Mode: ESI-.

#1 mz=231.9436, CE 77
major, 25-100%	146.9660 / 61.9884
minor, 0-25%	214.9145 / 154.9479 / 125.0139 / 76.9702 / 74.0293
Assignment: Reads as salt cluster ion (N3O9Na2-). Elutes at 719 s.

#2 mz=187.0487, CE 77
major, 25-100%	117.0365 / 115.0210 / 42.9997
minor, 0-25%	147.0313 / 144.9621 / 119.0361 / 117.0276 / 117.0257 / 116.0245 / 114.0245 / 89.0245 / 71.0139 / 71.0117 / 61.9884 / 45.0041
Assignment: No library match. No formula scored well. By mass alone: 71.0139 C3H3O2-. The spectrum may be mixed. Elutes at 270 s.

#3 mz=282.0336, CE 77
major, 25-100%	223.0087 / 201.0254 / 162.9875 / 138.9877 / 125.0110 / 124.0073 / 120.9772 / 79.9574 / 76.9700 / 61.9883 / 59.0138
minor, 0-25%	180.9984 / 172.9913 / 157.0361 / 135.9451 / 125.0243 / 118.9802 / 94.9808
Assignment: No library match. No formula scored well. By mass alone: 59.0138 C2H3O2-. The spectrum may be mixed. Elutes at 333 s.

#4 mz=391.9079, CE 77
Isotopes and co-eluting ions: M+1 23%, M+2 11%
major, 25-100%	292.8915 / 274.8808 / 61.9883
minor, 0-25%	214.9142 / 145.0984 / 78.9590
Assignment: Reads as inorganic or metal-containing ion. Elutes at 535 s.

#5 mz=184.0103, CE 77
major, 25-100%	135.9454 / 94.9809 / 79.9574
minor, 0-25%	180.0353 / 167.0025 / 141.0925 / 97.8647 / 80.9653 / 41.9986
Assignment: Reads as inorganic or metal-containing ion. The spectrum may be mixed. Elutes at 322 s.

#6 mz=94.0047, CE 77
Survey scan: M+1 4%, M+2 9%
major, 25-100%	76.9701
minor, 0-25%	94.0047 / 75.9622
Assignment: Reads as inorganic or metal-containing ion. Elutes at 677 s.

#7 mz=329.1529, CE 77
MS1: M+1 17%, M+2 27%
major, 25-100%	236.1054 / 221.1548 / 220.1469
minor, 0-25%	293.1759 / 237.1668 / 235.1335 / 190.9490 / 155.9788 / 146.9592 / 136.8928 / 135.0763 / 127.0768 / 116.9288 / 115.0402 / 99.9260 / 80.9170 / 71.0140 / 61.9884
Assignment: Best ion formula, uncertain: C17H26ClO4-. Elutes at 76 s.
Peak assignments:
- 293.1759: C17H25O4- (HCl lost)
- 221.1548: C14H21O2- (C3H5ClO2 lost)
- 220.1469: C14H20O2-•
- 127.0768: C7H11O2-
- 115.0402: C5H7O3-
- 71.0140: C3H3O2-

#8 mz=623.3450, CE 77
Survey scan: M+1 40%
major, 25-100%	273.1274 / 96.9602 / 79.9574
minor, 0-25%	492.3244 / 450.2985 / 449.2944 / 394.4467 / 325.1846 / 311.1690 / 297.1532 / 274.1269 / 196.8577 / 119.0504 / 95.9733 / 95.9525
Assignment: Best ion formula, uncertain: C34H55O6S2-. Likely class: Benzene and substituted derivatives. Another ion of the same compound would help confirm this. Elutes at 35 s.
Peak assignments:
- 449.2944: C23H45O6S- (C11H10S lost)
- 325.1846: C18H29O3S-
- 311.1690: C17H27O3S-
- 297.1532: C16H25O3S-
- 96.9602: HO4S-

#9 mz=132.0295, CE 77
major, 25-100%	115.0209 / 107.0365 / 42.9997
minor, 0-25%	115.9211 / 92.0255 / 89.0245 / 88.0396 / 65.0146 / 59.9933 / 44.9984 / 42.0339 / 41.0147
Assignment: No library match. No formula scored well. By mass alone: 89.0245 C3H5O3-. The spectrum may be mixed. Elutes at 271 s.

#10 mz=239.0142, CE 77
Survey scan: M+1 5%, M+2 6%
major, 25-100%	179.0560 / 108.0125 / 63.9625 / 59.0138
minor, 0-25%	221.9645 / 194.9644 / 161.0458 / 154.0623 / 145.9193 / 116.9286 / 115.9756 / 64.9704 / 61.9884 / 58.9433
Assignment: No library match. No formula scored well. By mass alone: 59.0138 C2H3O2-. Elutes at 381 s.

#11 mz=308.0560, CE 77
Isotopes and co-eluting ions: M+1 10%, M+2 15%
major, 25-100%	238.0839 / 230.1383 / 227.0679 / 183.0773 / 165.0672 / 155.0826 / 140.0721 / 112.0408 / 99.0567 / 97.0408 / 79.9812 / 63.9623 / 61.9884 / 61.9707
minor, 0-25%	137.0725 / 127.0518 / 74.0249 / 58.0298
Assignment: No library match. Candidate ion formulas, none certain: C9H14N3O7S- (score 0.81, explains 90%). If C9H14N3O7S-: fragment formulas: 227.0679 C9H11N2O5-, 183.0773 C8H11N2O3-, 165.0672 C8H9N2O2-, 155.0826 C7H11N2O2-, 140.0721 C7H10NO2-, 137.0725 C7H9N2O-, 127.0518 C5H7N2O2-, 112.0408 C5H6NO2-, 99.0567 C4H7N2O-, 97.0408 C4H5N2O-, 74.0249 C2H4NO2-, 58.0298 C2H4NO-. Elutes at 322 s.

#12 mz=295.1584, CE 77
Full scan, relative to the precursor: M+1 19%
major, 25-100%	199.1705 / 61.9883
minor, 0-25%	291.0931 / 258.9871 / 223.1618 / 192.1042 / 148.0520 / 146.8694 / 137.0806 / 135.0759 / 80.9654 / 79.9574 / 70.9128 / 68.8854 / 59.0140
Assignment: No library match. Candidate ion formulas, none certain: C13H27O5S- (score 0.31, explains 38%). By mass alone: 59.0140 C2H3O2-. Elutes at 58 s.

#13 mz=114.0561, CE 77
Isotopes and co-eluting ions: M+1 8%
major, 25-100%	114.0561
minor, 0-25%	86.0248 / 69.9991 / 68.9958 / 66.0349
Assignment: C5H8NO2-; most likely C5H9NO2 as [M-H]-. No structure assigned. Elutes at 349 s.
Peak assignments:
- 114.0561: precursor
- 86.0248: C3H4NO2- (C2H4 lost)
- 66.0349: C4H4N- (CH4O2 lost)
Ranked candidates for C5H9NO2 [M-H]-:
- Pleurocybellaziridin, CC1(C)NC1C(=O)O (0.18)
- N-Allylglycine, C=CCNCC(=O)O (0.05)
- none of these (0.77)

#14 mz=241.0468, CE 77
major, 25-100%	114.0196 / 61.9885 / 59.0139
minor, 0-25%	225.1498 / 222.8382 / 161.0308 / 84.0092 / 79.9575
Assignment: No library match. Candidate ion formulas, none certain: C9H9N2O6- (score 0.92, explains 66%). If C9H9N2O6-: fragment formulas: 114.0196 C4H4NO3-, 84.0092 C3H2NO2-, 59.0139 C2H3O2-. The spectrum may be mixed. Elutes at 173 s.

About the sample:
Source: Mus musculus
Acquired on: Thermo orbitrap exploris 240
Time: 6 h
Material: differentiated brown adipocytes
Treatment: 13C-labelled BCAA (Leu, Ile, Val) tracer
Genotype: MBC knockout
Run details: Cell; chromatography: HILIC; ACQUITY UPLC BEH Amide (100 × 2.1mm, 1.7um)
Study: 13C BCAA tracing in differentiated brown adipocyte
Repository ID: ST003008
